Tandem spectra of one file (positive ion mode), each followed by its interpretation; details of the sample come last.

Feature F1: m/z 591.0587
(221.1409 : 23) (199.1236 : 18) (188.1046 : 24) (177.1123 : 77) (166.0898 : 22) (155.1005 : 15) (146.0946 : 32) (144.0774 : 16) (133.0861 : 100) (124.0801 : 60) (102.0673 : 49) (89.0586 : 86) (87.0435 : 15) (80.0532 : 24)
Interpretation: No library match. No formula scored well. Low-mass fragments fit 89.0586 C4H9O2+, 87.0435 C4H7O2+. Commonly read as 89.0586 (polyethylene glycol unit), though other structures fit. RT = 4.4 min

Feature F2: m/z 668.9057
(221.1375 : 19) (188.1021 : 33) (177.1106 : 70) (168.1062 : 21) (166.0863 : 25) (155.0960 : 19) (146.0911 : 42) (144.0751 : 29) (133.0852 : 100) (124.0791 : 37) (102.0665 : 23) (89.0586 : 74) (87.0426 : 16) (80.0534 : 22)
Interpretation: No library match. No formula scored well. Low-mass fragments fit 144.0751 C5H10N3O2+, 89.0586 C4H9O2+, 87.0426 C4H7O2+. Commonly read as 89.0586 (polyethylene glycol unit), though other structures fit. RT = 4.4 min

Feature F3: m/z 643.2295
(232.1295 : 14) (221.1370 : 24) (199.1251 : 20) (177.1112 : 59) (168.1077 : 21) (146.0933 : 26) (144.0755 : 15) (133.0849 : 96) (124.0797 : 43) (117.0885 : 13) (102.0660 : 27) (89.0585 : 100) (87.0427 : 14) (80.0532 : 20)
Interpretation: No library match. No formula scored well. Low-mass fragments fit 89.0585 C4H9O2+, 87.0427 C4H7O2+. Commonly read as 89.0585 (polyethylene glycol unit), though other structures fit. RT = 4.4 min

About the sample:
Organism or sample type: Homo sapiens
Instrument: impact
Clinical group: healthy
Time: day 18
Extract: ethanol-water (9:1)
Method: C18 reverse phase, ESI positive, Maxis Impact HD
Material: feces
Title: Malawi Legume Study
